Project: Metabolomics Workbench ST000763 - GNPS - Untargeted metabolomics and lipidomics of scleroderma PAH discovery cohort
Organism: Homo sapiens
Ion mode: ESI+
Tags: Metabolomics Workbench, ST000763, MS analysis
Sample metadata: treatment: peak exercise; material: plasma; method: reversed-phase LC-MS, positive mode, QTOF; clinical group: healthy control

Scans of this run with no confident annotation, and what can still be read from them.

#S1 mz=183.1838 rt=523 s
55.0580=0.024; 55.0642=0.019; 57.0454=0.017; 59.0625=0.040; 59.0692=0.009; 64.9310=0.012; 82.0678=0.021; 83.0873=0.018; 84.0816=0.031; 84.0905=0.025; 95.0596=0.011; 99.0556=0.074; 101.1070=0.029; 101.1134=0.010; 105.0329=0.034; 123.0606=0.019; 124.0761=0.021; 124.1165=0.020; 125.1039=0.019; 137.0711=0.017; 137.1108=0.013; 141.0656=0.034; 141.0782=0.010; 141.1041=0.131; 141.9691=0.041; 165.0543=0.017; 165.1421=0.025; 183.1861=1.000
Low-mass fragments fit 101.1070 C5H13N2+.

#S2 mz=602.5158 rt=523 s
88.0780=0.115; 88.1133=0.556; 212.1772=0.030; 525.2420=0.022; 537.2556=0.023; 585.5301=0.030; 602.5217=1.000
Low-mass fragments fit 88.1133 C5H14N+. Tentative formulas, best first: C38H68NO4+ (score 0.47, explains 47%).

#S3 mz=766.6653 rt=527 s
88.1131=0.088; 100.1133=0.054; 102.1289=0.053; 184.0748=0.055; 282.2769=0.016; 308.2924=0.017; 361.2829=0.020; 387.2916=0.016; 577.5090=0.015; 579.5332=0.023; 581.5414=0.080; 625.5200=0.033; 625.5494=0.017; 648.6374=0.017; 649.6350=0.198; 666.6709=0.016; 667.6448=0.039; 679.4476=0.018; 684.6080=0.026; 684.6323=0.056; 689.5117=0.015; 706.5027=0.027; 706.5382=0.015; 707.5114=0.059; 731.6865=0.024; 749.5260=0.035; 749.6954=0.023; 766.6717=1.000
Low-mass fragments fit 102.1289 C6H16N+, 100.1133 C6H14N+, 88.1131 C5H14N+.

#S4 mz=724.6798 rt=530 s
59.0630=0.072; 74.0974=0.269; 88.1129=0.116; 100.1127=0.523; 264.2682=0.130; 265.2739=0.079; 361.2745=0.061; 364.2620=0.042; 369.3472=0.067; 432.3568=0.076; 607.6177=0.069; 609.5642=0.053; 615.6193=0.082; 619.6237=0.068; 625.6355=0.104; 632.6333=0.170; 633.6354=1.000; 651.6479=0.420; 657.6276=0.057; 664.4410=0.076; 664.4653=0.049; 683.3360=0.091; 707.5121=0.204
Low-mass fragments fit 100.1127 C6H14N+, 88.1129 C5H14N+, 74.0974 C4H12N+.

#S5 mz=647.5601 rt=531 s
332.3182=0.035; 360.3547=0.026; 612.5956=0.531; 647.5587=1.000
Tentative composition C39H76NaO5+.

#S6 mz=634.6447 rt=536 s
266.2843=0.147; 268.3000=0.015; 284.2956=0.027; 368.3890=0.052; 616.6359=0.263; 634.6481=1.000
Losses from the precursor: H2O to 616.6359. Ion formula C42H84NO2+; adduct and structure open.

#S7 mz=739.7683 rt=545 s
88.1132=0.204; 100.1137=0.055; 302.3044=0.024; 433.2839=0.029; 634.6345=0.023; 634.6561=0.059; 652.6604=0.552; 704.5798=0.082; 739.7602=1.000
Low-mass fragments fit 88.1132 C5H14N+. Tentative formulas, best first: C47H99N2O3+ (score 0.10, explains 43%).

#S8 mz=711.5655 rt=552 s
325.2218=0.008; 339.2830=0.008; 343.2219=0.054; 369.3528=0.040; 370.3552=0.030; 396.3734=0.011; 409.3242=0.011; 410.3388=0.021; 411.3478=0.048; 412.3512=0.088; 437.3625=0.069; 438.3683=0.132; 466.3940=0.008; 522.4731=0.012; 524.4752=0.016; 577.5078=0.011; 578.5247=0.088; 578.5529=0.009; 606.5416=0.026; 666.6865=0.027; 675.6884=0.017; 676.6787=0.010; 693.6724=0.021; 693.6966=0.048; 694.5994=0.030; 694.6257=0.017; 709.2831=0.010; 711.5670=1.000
Ion formula C47H76NaO3+; adduct and structure open. Another ion of the same compound would help confirm this.

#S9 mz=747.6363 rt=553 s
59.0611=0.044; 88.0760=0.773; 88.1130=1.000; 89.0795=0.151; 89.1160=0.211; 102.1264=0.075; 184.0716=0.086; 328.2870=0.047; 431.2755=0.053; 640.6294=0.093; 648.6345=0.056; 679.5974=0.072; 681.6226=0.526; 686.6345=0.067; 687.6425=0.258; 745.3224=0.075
Low-mass fragments fit 88.1130 C5H14N+, 88.0760 C4H10NO+. Tentative formulas, best first: C42H88N2O6P+ (score 0.13, explains 71%).

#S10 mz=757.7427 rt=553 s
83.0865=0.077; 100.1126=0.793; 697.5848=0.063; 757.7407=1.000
Low-mass fragments fit 100.1126 C6H14N+, 83.0865 C6H11+.

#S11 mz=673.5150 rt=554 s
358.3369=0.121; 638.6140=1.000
Reads as inorganic or metal-containing ion. A better scan would help confirm this.

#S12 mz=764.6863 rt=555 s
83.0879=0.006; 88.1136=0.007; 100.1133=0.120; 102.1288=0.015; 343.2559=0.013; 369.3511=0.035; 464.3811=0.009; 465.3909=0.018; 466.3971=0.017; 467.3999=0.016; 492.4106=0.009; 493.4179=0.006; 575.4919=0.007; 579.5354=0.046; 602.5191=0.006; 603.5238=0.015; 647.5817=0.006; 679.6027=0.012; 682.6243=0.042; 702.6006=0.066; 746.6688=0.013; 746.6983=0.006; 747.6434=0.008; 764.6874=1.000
Low-mass fragments fit 102.1288 C6H16N+, 100.1133 C6H14N+.

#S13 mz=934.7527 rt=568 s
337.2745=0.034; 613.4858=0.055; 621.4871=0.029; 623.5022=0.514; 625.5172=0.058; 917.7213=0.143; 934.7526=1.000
Likely formula C59H96O7 ([M+NH4]+, ion C59H100NO7+). Class: Glycerolipids.

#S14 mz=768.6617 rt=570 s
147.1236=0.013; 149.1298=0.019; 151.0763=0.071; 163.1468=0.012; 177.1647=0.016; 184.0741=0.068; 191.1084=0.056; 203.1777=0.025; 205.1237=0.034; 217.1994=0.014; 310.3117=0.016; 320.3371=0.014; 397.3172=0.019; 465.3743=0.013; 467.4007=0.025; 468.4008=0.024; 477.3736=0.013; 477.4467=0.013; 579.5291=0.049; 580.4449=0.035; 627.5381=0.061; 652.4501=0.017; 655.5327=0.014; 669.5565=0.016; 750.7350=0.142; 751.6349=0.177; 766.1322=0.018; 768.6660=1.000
Losses from the precursor: NH3 to 751.6349. Low-mass fragments fit 147.1236 C5H15N4O+.

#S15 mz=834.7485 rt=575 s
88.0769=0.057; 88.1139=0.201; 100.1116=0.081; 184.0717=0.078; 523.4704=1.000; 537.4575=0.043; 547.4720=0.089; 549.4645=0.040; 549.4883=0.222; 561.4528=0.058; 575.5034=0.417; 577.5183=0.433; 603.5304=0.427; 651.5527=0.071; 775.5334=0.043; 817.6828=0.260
Tentative composition C52H100NO6+.
